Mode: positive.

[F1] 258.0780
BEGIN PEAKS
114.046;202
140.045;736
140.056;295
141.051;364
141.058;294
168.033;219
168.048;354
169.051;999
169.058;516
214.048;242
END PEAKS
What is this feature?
Best ion formula, uncertain: C14H12NO4+. Much of the strong signal is not assigned to this ion.

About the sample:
Source given for the study: Fungi
Mass spectrometer: Xevo G2-S QTof
Material: fungal culture
Medium: solid medium
Method: Xevo G2-S QTof, ESI positive, reverse phase C18
Extract: ethyl acetate (100%)
Title: Fungi from Brazilian amazon - MMSRG
